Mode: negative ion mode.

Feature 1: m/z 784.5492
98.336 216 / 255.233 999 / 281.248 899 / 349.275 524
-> Tentatively CCCCCC=CCC=CCCCCCCCC(=O)NCCOP(=O)(O)OCC(COC(=O)CCCCCCCCCCCCCCC)OC(=O)CCC or a related isomer (C43H80NO9P, [M-H]-). Likely class: Glycerophospholipids. Energy setting: 27.5.
Structure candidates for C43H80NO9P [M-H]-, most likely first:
CCCCCCCCC=CCCCCCCCC(=O)OCC(COP(=O)(O)OCC(N)C(C)=O)OC(=O)CCCCCCCC=CCCCCCCCC (22%)
CCCCCCCCC=CCCCCCCCC(=O)OCC(COP(=O)(O)OCCNC(C)=O)OC(=O)CCCCCCCC=CCCCCCCCC (10%)
CCCCCC=CCC=CCCCCCCCC(=O)NCCOP(=O)(O)OCC(COC(=O)CCCCCCCCCCCCCCC)OC(=O)CCC (4%)
CCCCCCC=CCCCCCCCCCC(=O)NCCOP(=O)(O)OCC(COC(=O)CCCCC=CCCCCCCCCCCC)OC(C)=O (4%)
other (60%)
Peaks:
m/z 255.233 C16H31O2-
m/z 281.248 C18H33O2-
m/z 349.275 C22H37O3-

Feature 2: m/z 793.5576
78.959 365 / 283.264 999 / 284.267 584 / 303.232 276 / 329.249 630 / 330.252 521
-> Lipid PE 40:5 (C45H80NO8P, [M-H]-); chains and positions are not fixed. What was isolated is the M+1 isotope of that ion. Energy setting: 27.5.

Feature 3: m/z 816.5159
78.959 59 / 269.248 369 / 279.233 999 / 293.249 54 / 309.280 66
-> Probably PE O-38:6, C43H76NO7P, as [M-H+HCOONa]-. Another ion of the same compound would help confirm this. Energy setting: 27.5.
Peaks:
m/z 78.959 O3P-
m/z 269.248 C17H33O2-
m/z 279.233 C18H31O2-
m/z 309.280 C20H37O2-

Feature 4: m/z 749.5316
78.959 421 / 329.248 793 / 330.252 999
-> The ion is C43H75NO7P-. Likely class: Glycerophospholipids. What was isolated is the M+1 isotope of that ion. Energy setting: 27.5.

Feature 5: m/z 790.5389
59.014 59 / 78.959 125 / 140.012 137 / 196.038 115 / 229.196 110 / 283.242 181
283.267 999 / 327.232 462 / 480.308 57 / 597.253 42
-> The ion is C45H77NO8P-. Likely class: Glycerophospholipids. Energy setting: 27.5.
Peaks:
m/z 59.014 C2H3O2-
m/z 78.959 O3P-
m/z 140.012 C2H7NO4P-
m/z 196.038 C5H11NO5P-
m/z 229.196 C17H25-
m/z 283.242 C21H31-
m/z 327.232 C22H31O2-
m/z 480.308 C23H47NO7P-

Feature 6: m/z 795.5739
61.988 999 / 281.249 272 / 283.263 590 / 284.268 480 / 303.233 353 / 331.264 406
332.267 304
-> The ion is C45H81NO8P-. Likely class: Glycerophospholipids. What was isolated is the M+1 isotope of that ion. Energy setting: 27.5.

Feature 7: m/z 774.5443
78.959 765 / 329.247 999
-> Best ion formula, uncertain: C45H77NO7P-. Energy setting: 27.5.

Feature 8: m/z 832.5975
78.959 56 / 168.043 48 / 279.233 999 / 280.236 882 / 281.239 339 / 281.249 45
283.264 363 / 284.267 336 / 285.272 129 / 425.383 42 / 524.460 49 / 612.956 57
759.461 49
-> The ion is C45H85NO10P-. What was isolated is the M+2 isotope of that ion. Energy setting: 27.5.

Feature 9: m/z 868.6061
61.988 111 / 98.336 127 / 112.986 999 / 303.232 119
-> Best ion formula, uncertain: C48H87NO10P-. Much of the strong signal is not assigned to this ion. Energy setting: 27.5.

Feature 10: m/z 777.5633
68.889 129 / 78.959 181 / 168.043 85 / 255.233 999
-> Lipid PE O-40:6 (C45H80NO7P, [M-H]-); chains and positions are not fixed. What was isolated is the M+1 isotope of that ion. Energy setting: 27.5.

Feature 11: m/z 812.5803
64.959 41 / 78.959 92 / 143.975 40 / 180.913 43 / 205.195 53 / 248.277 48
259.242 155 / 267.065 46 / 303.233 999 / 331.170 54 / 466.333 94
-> A weak lead: PC O-36:4, C44H82NO7P, [M+HCOO]-. Energy setting: 27.5.
Peaks:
m/z 78.959 O3P-
m/z 205.195 C15H25-
m/z 259.242 C19H31-
m/z 267.065 C9H16O7P-
m/z 303.233 C20H31O2-
m/z 331.170 C23H23O2-

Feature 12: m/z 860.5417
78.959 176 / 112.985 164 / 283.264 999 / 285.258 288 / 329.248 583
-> Probably PE 40:5, C45H80NO8P, as [M-H+HCOONa]-. Another ion of the same compound would help confirm this. Energy setting: 27.5.
Peaks:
m/z 78.959 O3P-
m/z 112.985 C2H2NaO4-
m/z 283.264 C18H35O2-
m/z 285.258 C21H33-
m/z 329.248 C22H33O2-

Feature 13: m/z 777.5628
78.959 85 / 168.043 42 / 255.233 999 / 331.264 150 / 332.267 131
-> Probably PE O-40:6, C45H80NO7P, as [M-H]-. What was isolated is the M+1 isotope of that ion. Energy setting: 27.5.

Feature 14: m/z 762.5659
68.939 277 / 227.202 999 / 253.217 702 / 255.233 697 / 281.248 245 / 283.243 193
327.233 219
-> Ion C41H81NO9P-, likely [M+HCOO]- of C40H80NO7P; structure open. Energy setting: 27.5.
Peaks:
m/z 227.202 C14H27O2-
m/z 253.217 C16H29O2-
m/z 255.233 C16H31O2-
m/z 281.248 C18H33O2-
m/z 283.243 C21H31-
m/z 327.233 C22H31O2-

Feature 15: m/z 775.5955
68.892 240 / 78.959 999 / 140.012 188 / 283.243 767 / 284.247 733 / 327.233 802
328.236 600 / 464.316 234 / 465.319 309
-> A weak lead: PE-Cer 39:1;O2, C41H83N2O6P, [M+HCOO]-. Energy setting: 27.5.
Peaks:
m/z 78.959 O3P-
m/z 140.012 C2H7NO4P-
m/z 283.243 C21H31-
m/z 327.233 C22H31O2-
m/z 464.316 C23H47NO6P-

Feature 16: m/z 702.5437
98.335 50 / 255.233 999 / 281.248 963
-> Ion C39H77NO7P-, likely [M-H]- of C39H78NO7P; structure open. Likely class: Glycerophospholipids. Energy setting: 27.5.
Peaks:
m/z 255.233 C16H31O2-
m/z 281.248 C18H33O2-

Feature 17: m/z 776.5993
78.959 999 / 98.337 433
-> Lipid SM 36:1;O2 (C41H83N2O6P, [M+HCOO]-); chains and positions are not fixed. What was isolated is the M+1 isotope of that ion. Energy setting: 27.5.

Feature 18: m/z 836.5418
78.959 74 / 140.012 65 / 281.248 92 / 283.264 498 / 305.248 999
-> Probably PE 38:3, C43H80NO8P, as [M-H+HCOONa]-. Another ion of the same compound would help confirm this. Energy setting: 27.5.
Peaks:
m/z 78.959 O3P-
m/z 281.248 C18H33O2-
m/z 283.264 C18H35O2-
m/z 305.248 C20H33O2-

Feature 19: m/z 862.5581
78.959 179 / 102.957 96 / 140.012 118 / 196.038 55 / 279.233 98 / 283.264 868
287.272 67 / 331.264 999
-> Best ion formula, uncertain: C46H82NNaO10P-. Another ion of the same compound would help confirm this. Energy setting: 27.5.
Peaks:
m/z 78.959 O3P-
m/z 102.957 HNaO3P-
m/z 279.233 C18H31O2-
m/z 283.264 C18H35O2-
m/z 331.264 C22H35O2-

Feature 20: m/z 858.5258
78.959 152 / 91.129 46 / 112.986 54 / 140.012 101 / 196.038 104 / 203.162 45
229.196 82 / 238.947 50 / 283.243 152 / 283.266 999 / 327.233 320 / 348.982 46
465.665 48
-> Best ion formula, uncertain: C46H78NNaO10P-. Another ion of the same compound would help confirm this. Energy setting: 27.5.

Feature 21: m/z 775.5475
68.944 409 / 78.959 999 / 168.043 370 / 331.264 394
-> A weak lead: PE O-40:7, C45H78NO7P, [M-H]-. What was isolated is the M+1 isotope of that ion. Energy setting: 27.5.

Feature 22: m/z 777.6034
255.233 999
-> Probably SM 36:1;O2, C41H83N2O6P, as [M+HCOO]-. What was isolated is the M+2 isotope of that ion. Energy setting: 27.5.

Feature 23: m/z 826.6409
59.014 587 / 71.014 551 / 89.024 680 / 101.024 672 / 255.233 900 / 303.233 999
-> A weak lead: HexCer 41:2;O4, C47H89NO10, [M-H]-. Energy setting: 27.5.
Peaks:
m/z 59.014 C2H3O2-
m/z 71.014 C3H3O2-
m/z 89.024 C3H5O3-
m/z 101.024 C4H5O3-
m/z 255.233 C16H31O2-
m/z 303.233 C20H31O2-

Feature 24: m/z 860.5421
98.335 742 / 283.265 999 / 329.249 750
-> Probably PE 40:5, C45H80NO8P, as [M-H+HCOONa]-. Another ion of the same compound would help confirm this. Energy setting: 27.5.
Peaks:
m/z 283.265 C18H35O2-
m/z 329.249 C22H33O2-

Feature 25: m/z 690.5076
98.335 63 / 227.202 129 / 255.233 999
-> A weak lead: PE 32:0, C37H74NO8P, [M-H]-. Energy setting: 27.5.
Peaks:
m/z 227.202 C14H27O2-
m/z 255.233 C16H31O2-

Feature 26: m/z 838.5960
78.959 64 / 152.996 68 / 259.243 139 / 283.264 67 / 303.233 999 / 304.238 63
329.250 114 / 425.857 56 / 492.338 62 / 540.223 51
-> Best ion formula, uncertain: C47H85NO9P-. Energy setting: 27.5.
Peaks:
m/z 78.959 O3P-
m/z 152.996 C3H6O5P-
m/z 259.243 C19H31-
m/z 283.264 C18H35O2-
m/z 303.233 C20H31O2-

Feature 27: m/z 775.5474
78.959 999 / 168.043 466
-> A weak lead: PE O-40:7, C45H78NO7P, [M-H]-. What was isolated is the M+1 isotope of that ion. Energy setting: 27.5.

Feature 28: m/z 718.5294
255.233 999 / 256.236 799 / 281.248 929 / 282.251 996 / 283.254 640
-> The ion is C39H75NO8P-. What was isolated is the M+2 isotope of that ion. Energy setting: 27.5.

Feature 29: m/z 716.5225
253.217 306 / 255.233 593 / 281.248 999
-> Ion C39H75NO8P-, likely [M-H]- of C39H76NO8P; structure open. Likely class: Glycerophospholipids. Energy setting: 27.5.
Peaks:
m/z 253.217 C16H29O2-
m/z 255.233 C16H31O2-
m/z 281.248 C18H33O2-
